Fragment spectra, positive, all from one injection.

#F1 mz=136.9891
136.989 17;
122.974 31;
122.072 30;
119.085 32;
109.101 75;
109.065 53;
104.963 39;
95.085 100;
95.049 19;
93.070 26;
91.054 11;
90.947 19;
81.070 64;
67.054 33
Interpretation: Reads as iron adduct ion (FeC2H9O3+). This scan alone may not settle the call. RT 14.6 min.

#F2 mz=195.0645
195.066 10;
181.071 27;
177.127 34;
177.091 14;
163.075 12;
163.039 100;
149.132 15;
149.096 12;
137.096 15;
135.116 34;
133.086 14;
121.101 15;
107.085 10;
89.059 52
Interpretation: Likely formula C10H10O4 ([M+H]+, ion C10H11O4+). RT 14.8 min.

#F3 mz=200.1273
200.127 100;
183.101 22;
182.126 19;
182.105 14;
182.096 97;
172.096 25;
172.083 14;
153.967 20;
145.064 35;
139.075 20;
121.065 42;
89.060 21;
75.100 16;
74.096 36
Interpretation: Ion formula probably C10H18NO3+. RT 14.6 min.

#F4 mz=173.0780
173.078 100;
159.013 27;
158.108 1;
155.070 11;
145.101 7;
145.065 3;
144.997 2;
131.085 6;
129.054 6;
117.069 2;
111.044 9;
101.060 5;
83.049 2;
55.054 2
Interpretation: By mass alone: 101.060 C5H9O2+. RT 14.6 min.

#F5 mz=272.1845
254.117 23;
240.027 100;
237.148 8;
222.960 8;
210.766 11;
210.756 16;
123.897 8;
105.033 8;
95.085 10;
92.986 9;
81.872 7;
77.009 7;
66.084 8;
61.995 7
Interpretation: Ion formula probably C14H26NO4+. Another ion of the same compound would help confirm this. RT 14.8 min.

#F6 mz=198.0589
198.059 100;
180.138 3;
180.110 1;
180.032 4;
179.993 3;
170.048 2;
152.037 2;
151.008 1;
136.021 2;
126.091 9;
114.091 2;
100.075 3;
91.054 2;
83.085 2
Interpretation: Ion formula probably C6H13FNO3S+. This spectrum alone may not be enough to confirm it. RT 14.7 min.

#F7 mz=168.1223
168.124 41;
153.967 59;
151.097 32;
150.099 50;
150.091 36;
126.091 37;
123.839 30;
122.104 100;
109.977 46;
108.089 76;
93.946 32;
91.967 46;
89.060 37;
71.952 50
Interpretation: Ion formula probably C6H18NO4+. Another ion of the same compound would help confirm this. RT 14.7 min.

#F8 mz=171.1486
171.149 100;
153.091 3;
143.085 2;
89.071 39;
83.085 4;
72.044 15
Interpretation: Tentatively 3-Cyclohexyl-1,1-dimethylurea, CN(C)C(=O)NC1CCCCC1 (C9H18N2O, [M+H]+). RT 14.6 min.
Peak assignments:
  72.044 C3H6NO+ loss of C6H13N
  83.085 C6H11+ loss of C3H8N2O
  89.071 C3H9N2O+ loss of C6H10
  171.149 precursor
Chance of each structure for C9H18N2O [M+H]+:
  3-Cyclohexyl-1,1-dimethylurea, CN(C)C(=O)NC1CCCCC1: 65%
  other: 35%

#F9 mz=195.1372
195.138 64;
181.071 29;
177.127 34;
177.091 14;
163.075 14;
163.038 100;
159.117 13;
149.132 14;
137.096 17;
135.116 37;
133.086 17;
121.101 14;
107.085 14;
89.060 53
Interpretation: Ion formula C12H19O2+; adduct and structure open. RT 14.8 min.
Peak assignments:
  107.085 C8H11+ loss of C4H8O2
  121.101 C9H13+ loss of C3H6O2
  135.116 C10H15+ loss of C2H4O2
  137.096 C9H13O+ loss of C3H6O
  149.132 C11H17+ loss of CH2O2
  159.117 C12H15+ loss of 2 H2O
  177.127 C12H17O+ loss of H2O
  195.138 precursor

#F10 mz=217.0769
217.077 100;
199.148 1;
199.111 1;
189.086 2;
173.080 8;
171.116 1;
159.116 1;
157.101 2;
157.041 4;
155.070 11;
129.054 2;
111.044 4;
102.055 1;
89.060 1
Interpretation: Ion formula probably C13H14OP+. This scan alone may not settle the call. RT 14.8 min.

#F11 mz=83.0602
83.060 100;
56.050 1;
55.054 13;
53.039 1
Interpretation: Likely formula C4H6N2 ([M+H]+, ion C4H7N2+). RT 14.7 min.

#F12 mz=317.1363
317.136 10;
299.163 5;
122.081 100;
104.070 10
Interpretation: By mass alone: 122.081 C4H12NO3+, 104.070 C4H10NO2+. Tentative formulas, best first: C12H22N4O4P+ 0.64. If right, neutral C12H21N4O4P, [M+H]+. RT 14.6 min.

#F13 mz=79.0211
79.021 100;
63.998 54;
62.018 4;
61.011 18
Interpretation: Best structure, with high confidence: Dimethyl sulfoxide, C[S+](C)[O-] (C2H6OS, [M+H]+). RT 14.7 min.
Peak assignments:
  61.011 C2H5S+ loss of H2O
  79.021 precursor
Chance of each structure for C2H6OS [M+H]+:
  Dimethyl sulfoxide, C[S+](C)[O-]: 90%
  other: 10%

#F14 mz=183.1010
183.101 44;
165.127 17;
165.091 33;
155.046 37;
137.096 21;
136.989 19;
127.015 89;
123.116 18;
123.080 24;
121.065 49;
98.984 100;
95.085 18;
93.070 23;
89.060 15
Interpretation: Likely formula C10H14O3 ([M+H]+, ion C10H15O3+). RT 14.9 min.

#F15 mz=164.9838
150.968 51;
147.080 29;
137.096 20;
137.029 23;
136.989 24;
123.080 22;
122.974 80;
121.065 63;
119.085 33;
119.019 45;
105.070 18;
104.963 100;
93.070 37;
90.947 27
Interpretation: Reads as iron adduct ion (FeC3H9O4+). RT 14.6 min.

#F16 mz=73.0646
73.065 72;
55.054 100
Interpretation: Likely formula C4H8O ([M+H]+, ion C4H9O+). Class: Organooxygen compounds. RT 14.7 min.
Peak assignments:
  55.054 C4H7+ loss of H2O
  73.065 precursor
Chance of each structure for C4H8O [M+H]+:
  Butanone, CCC(C)=O: 47%
  2-methylpropanal, CC(C)C=O: 11%
  other: 42%

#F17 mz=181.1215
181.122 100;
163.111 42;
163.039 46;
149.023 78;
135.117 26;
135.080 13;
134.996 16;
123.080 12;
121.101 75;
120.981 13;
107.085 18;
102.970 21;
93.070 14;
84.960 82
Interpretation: Likely formula C11H16O2 ([M+H]+, ion C11H17O2+). RT 14.9 min.

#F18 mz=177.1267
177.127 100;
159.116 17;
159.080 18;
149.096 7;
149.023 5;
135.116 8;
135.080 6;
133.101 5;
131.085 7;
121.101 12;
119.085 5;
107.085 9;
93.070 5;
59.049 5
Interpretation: Ion formula C12H17O+; adduct and structure open. RT 14.8 min.
Peak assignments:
  59.049 C3H7O+
  93.070 C7H9+ loss of C5H8O
  107.085 C8H11+ loss of C4H6O
  119.085 C9H11+ loss of C3H6O
  121.101 C9H13+ loss of C3H4O
  131.085 C10H11+ loss of C2H6O
  133.101 C10H13+ loss of C2H4O
  135.080 C9H11O+ loss of C3H6
  135.116 C10H15+ loss of C2H2O
  149.096 C10H13O+ loss of C2H4
  159.116 C12H15+ loss of H2O
  177.127 precursor

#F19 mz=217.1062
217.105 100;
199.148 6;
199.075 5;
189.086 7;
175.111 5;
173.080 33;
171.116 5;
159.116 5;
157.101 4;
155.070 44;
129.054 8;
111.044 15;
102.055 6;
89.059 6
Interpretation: By mass alone: 157.101 C12H13+, 111.044 C6H7O2+, 89.059 C4H9O2+. RT 14.7 min.

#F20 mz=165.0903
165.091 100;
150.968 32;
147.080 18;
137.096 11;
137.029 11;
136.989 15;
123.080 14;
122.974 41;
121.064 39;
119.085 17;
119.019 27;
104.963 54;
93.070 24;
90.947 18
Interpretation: Ion formula C10H13O2+; adduct and structure open. RT 14.6 min.

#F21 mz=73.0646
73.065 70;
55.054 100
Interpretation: Likely formula C4H8O ([M+H]+, ion C4H9O+). Class: Organooxygen compounds. RT 14.6 min.
Peak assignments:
  55.054 C4H7+ loss of H2O
  73.065 precursor
Chance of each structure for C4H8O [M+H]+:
  Butanone, CCC(C)=O: 47%
  2-methylpropanal, CC(C)C=O: 11%
  other: 42%

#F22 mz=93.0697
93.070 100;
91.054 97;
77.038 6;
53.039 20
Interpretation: Ion formula C7H9+; adduct and structure open. RT 14.8 min.

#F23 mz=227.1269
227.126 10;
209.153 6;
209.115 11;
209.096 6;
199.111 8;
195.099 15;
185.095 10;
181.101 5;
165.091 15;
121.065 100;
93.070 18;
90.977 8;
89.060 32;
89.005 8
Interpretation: Tentatively 2-[2-(2-phenoxyethoxy)ethoxy]ethanol, OCCOCCOCCOc1ccccc1 (C12H18O4, [M+H]+). RT 14.8 min.
Peak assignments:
  89.060 C4H9O2+
  93.070 C7H9+
  121.065 C8H9O+
  165.091 C10H13O2+ loss of C2H6O2
  227.126 precursor
Chance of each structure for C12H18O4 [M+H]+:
  2-[2-(2-phenoxyethoxy)ethoxy]ethanol, OCCOCCOCCOc1ccccc1: 58%
  2-[1-(2-phenoxyethoxy)ethoxy]ethanol, CC(OCCO)OCCOc1ccccc1: 5%
  other: 37%

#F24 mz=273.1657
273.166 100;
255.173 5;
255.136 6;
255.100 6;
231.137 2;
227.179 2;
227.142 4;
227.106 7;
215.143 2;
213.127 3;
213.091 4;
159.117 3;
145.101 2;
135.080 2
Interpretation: By mass alone: 159.117 C12H15+, 145.101 C11H13+. RT 14.7 min.

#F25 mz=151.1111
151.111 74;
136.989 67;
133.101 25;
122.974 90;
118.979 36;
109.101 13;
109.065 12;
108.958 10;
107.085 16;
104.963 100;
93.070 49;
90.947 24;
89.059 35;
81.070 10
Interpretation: Ion formula probably C10H15O+. Some main peaks are unassigned, so the spectrum may be mixed. RT 14.7 min.

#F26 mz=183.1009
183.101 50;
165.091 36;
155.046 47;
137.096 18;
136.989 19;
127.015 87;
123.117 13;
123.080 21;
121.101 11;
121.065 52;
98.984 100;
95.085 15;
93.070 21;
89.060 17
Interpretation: Likely formula C10H14O3 ([M+H]+, ion C10H15O3+). RT 14.5 min.

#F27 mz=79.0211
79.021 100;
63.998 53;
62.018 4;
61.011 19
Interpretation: Best structure, with high confidence: Dimethyl sulfoxide, C[S+](C)[O-] (C2H6OS, [M+H]+). RT 14.5 min.
Peak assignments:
  61.011 C2H5S+ loss of H2O
  79.021 precursor
Chance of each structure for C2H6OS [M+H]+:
  Dimethyl sulfoxide, C[S+](C)[O-]: 90%
  other: 10%

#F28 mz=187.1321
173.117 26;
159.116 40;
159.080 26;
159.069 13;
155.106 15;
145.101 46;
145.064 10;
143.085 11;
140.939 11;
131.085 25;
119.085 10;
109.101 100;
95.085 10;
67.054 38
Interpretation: Likely formula C10H18O3 ([M+H]+, ion C10H19O3+). RT 14.9 min.
Peak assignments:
  67.054 C5H7+
  95.085 C7H11+ loss of C3H8O3
  109.101 C8H13+ loss of C2H6O3
  119.085 C9H11+ loss of CH8O3
  155.106 C9H15O2+ loss of CH4O
  173.117 C9H17O3+ loss of CH2

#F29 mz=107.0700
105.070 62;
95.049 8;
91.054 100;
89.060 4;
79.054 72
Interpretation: Ion formula probably C4H11O3+. This spectrum alone may not be enough to confirm it. RT 14.5 min.

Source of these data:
MS platform: Q Exactive HF
Material: river surface water
Setting: river, Luxembourg monitoring
Extract: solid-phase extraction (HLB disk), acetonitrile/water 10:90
Method: LC-HRMS Q Exactive HF, positive mode
Project: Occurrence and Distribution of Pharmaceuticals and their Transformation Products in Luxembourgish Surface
